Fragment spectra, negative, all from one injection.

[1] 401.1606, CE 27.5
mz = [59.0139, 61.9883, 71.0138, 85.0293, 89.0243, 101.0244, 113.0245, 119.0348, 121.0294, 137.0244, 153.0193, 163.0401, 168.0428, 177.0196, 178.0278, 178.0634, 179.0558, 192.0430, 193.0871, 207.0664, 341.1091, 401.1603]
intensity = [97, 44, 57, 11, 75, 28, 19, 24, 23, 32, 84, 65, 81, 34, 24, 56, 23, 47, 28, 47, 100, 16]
ion = ["C2H3O2-", "", "C3H3O2-", "C4H5O2-", "C3H5O3-", "C4H5O3-", "C5H5O3-", "C4H7O4-", "C7H5O2-", "C7H5O3-", "C7H5O4-", "C9H7O3-", "C8H8O4-•", "C9H5O4-", "C9H6O4-•", "C10H10O3-•", "C6H11O6-", "C10H8O4-•", "C11H13O3-", "C11H11O4-", "", "C22H25O7- precursor"]
ID: Ion formula C22H25O7-; adduct and structure open.

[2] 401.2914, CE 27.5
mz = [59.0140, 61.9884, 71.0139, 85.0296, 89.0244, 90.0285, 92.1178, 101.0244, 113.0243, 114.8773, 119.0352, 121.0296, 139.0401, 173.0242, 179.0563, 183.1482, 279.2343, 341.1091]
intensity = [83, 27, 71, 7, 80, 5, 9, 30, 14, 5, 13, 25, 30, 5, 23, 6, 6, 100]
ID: Fragments with one fitting formula: 139.0401 C7H7O3-, 113.0243 C5H5O3-, 101.0244 C4H5O3-, 89.0244 C3H5O3-, 85.0296 C4H5O2-, 71.0139 C3H3O2-, 59.0140 C2H3O2-. No confident formula. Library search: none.

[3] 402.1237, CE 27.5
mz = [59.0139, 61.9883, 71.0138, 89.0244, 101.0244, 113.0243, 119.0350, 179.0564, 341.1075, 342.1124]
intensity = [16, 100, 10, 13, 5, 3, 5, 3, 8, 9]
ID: Fragments with one fitting formula: 89.0244 C3H5O3-, 71.0138 C3H3O2-, 59.0139 C2H3O2-. Ranked ion formulas (unconfirmed): C13H24NO13- (score 0.30, explains 81%). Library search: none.

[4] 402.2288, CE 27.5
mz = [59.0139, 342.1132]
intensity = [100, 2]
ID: Fragments with one fitting formula: 59.0139 C2H3O2-. Ranked ion formulas (unconfirmed): C23H32NO5- (score 0.86, explains 90%). The first would be C23H33NO5 as [M-H]-. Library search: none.

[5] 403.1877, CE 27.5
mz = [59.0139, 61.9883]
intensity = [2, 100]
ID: Ion formula probably C21H27N2O6-.

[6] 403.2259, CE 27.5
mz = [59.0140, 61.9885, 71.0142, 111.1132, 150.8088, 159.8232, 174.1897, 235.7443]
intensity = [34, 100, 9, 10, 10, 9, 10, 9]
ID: Fragments with one fitting formula: 71.0142 C3H3O2-, 59.0140 C2H3O2-. No confident formula. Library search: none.

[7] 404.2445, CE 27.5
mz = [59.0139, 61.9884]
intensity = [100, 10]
ion = ["C2H3O2-", ""]
ID: Ion formula probably C23H34NO5-.

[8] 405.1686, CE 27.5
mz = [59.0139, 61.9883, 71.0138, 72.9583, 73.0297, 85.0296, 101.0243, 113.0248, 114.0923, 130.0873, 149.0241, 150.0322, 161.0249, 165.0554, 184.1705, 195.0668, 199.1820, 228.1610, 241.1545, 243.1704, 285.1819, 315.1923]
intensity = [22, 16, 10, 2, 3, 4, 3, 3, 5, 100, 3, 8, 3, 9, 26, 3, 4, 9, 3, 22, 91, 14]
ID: Fragments with one fitting formula: 130.0873 C6H12NO2-, 71.0138 C3H3O2-, 59.0139 C2H3O2-. No confident formula. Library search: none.

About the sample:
Species named by the depositors: Manihot esculenta
Acquired on: Q Exactive
Data set: Reference metabolome of Manihot esculenta, several tissues, redundant spectra removed
